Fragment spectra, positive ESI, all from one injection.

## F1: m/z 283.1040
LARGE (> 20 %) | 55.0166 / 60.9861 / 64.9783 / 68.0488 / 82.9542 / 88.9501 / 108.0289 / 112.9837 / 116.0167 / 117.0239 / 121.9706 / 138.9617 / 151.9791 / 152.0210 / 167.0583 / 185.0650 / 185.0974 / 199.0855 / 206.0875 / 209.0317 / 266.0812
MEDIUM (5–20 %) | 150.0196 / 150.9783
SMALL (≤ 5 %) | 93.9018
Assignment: Best ion formula, uncertain: C16H15N2O3+. This scan alone may not settle the call. Some main peaks are unassigned, so the spectrum may be mixed. RT 57 s.

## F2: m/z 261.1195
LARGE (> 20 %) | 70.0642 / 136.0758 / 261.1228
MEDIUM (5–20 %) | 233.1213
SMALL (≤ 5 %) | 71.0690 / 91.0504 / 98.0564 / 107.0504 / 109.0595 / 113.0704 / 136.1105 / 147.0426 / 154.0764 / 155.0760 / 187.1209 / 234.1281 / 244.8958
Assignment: Tentatively cyclo(tyrosyl-prolyl), O=C1NC(Cc2ccc(O)cc2)C(=O)N2CCCC12 or a related isomer (C14H16N2O3, [M+H]+). RT 58 s.
Chance of each structure for C14H16N2O3 [M+H]+: cyclo(tyrosyl-prolyl), O=C1NC(Cc2ccc(O)cc2)C(=O)N2CCCC12: 0.65; none of these: 0.35

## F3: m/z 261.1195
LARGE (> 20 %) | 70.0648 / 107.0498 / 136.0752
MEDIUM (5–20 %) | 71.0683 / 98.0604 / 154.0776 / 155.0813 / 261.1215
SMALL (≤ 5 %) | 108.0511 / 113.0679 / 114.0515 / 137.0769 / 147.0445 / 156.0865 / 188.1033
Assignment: Tentatively cyclo(tyrosyl-prolyl), O=C1NC(Cc2ccc(O)cc2)C(=O)N2CCCC12 or a related isomer (C14H16N2O3, [M+H]+). RT 58 s.
Chance of each structure for C14H16N2O3 [M+H]+: cyclo(tyrosyl-prolyl), O=C1NC(Cc2ccc(O)cc2)C(=O)N2CCCC12: 0.65; none of these: 0.35

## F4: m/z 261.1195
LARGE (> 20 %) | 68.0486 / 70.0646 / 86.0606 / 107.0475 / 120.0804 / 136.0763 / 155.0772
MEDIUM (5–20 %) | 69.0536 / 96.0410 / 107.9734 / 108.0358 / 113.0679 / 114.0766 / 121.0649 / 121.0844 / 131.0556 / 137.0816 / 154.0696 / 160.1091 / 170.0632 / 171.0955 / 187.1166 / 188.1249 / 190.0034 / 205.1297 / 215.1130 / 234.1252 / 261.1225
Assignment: [M+H]+ of C14H16N2O3; probably cyclo(tyrosyl-prolyl), O=C1NC(Cc2ccc(O)cc2)C(=O)N2CCCC12 or a near isomer. This scan alone may not settle the call. RT 59 s.
Chance of each structure for C14H16N2O3 [M+H]+: cyclo(tyrosyl-prolyl), O=C1NC(Cc2ccc(O)cc2)C(=O)N2CCCC12: 0.72; O=C1NC2CCCN(C2=O)C1Cc1ccc(O)cc1: 0.04; cyclo(-L-Phe-D-6-Hyp), O=C1C(Cc2ccccc2)N=C(O)C2(O)CCCN12: 0.03; none of these: 0.21

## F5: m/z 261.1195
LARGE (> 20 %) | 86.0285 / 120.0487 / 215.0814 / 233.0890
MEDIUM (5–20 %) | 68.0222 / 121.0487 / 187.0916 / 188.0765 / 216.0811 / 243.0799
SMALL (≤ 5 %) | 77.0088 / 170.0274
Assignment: The ion is C14H17N2O3+. RT 61 s.

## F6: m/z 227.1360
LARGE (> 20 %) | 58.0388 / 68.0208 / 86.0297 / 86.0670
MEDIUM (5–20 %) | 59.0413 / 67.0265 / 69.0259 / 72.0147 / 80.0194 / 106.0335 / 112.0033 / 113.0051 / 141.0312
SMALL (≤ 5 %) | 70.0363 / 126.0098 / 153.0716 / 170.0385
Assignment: Best ion formula, uncertain: C11H19N2O3+. This scan alone may not settle the call. Some main peaks are unassigned, so the spectrum may be mixed. RT 62 s.

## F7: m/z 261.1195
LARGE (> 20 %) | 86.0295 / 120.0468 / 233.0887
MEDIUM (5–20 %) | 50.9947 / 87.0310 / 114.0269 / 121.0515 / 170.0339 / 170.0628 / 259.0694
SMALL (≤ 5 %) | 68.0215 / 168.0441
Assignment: Best ion formula, uncertain: C14H17N2O3+. This scan alone may not settle the call. RT 66 s.

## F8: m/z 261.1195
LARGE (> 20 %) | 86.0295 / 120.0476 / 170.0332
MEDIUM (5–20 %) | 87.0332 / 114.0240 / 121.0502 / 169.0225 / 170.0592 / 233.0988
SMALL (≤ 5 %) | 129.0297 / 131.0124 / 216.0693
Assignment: Best ion formula, uncertain: C14H17N2O3+. This scan alone may not settle the call. Some main peaks are unassigned, so the spectrum may be mixed. RT 66 s.

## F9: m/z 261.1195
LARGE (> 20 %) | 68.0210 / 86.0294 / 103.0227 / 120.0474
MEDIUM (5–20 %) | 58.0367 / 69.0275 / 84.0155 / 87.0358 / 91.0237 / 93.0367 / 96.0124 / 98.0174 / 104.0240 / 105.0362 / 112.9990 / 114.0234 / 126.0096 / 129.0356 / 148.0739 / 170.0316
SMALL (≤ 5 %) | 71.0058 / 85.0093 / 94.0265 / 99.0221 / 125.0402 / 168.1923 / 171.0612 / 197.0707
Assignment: The ion is C14H17N2O3+. This scan alone may not settle the call. Some main peaks are unassigned, so the spectrum may be mixed. RT 66 s.

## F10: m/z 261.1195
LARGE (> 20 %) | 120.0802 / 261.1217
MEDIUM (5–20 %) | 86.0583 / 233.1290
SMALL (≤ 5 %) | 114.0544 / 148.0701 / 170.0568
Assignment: Tentatively cyclo(-L-Phe-D-6-Hyp), O=C1C(Cc2ccccc2)N=C(O)C2(O)CCCN12 or a related isomer (C14H16N2O3, [M+H]+). RT 68 s.
Chance of each structure for C14H16N2O3 [M+H]+: cyclo(-L-Phe-D-6-Hyp), O=C1C(Cc2ccccc2)N=C(O)C2(O)CCCN12: 0.48; cyclo(Phe-4-Hyp), O=C1C(Cc2ccccc2)N=C(O)C2CC(O)CN12: 0.29; 3S-hydroxylcyclo(S-Pro-S-Phe), O=C1NC(Cc2ccccc2)C(=O)N2C(O)CCC12: 0.04; none of these: 0.19

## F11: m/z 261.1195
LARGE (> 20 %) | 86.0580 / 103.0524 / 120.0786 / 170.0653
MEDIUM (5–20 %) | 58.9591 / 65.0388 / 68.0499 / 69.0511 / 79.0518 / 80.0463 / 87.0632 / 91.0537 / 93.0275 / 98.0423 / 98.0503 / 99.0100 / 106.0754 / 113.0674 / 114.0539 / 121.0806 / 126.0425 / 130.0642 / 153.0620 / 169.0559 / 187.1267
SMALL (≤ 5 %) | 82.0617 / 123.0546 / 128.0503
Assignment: Ion C14H17N2O3+, likely [M+H]+ of C14H16N2O3; structure open. This scan alone may not settle the call. RT 68 s.
Chance of each structure for C14H16N2O3 [M+H]+: cyclo(Phe-4-Hyp), O=C1C(Cc2ccccc2)N=C(O)C2CC(O)CN12: 0.37; cyclo(-L-Phe-D-6-Hyp), O=C1C(Cc2ccccc2)N=C(O)C2(O)CCCN12: 0.25; 3S-hydroxylcyclo(S-Pro-S-Phe), O=C1NC(Cc2ccccc2)C(=O)N2C(O)CCC12: 0.03; none of these: 0.35

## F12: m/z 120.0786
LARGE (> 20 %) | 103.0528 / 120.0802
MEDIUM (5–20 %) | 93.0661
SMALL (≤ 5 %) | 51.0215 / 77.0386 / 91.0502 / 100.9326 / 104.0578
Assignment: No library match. Ranked ion formulas (unconfirmed): C6H11NNa+ (score 0.10, explains 82%). Losses from the precursor: NH3 to 103.0528. RT 68 s.

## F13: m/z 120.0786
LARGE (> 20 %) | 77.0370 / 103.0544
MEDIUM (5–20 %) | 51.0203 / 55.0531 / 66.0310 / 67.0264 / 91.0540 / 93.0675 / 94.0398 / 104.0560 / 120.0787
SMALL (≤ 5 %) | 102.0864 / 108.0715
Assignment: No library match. Formula: undetermined. By mass alone: 91.0540 C7H7+, 55.0531 C4H7+. RT 68 s.

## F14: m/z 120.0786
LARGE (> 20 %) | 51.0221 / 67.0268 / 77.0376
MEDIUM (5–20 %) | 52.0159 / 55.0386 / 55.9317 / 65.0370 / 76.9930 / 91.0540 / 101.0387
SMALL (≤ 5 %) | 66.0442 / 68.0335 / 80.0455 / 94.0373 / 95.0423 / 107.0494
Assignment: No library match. Formula: undetermined. Losses from the precursor: C5H8 to 52.0159. RT 68 s.

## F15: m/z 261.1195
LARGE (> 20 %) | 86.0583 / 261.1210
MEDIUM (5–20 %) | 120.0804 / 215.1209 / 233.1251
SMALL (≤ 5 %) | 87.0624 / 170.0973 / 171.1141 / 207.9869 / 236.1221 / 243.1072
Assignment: Ion C14H17N2O3+, likely [M+H]+ of C14H16N2O3; structure open. This scan alone may not settle the call. RT 69 s.

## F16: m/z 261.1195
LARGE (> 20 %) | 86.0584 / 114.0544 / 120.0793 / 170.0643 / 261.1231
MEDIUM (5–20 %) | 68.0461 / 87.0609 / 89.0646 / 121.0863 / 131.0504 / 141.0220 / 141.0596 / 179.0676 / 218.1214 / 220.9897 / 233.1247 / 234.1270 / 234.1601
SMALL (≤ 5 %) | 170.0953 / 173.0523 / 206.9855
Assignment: Ion C14H17N2O3+, likely [M+H]+ of C14H16N2O3; structure open. This scan alone may not settle the call. RT 69 s.

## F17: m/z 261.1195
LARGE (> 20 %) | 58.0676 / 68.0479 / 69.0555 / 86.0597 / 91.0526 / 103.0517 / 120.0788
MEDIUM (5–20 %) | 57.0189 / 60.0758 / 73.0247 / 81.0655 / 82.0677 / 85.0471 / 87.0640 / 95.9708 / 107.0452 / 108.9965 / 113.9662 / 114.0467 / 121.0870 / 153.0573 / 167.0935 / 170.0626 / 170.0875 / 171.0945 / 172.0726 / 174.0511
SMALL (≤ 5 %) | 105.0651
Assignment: The ion is C14H17N2O3+. This scan alone may not settle the call. RT 70 s.

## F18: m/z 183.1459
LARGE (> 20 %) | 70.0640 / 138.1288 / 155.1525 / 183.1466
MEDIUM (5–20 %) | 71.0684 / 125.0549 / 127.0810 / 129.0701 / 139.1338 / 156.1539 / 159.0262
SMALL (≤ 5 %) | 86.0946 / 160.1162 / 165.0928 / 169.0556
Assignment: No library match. Formula: undetermined. By mass alone: 155.1525 C9H19N2+. RT 71 s.

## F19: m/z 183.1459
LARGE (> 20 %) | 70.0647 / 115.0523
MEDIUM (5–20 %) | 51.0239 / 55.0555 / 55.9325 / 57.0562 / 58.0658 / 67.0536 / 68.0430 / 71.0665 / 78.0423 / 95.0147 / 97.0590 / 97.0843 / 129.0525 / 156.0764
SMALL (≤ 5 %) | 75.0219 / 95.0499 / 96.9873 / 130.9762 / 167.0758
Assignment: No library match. Formula: undetermined. By mass alone: 58.0658 C3H8N+. RT 71 s.

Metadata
Species: Antarctic bacteria
Acquired on: Agilent QTOF
Medium: CGA
Treatment: sodium nitroprusside (SNP)
Dataset: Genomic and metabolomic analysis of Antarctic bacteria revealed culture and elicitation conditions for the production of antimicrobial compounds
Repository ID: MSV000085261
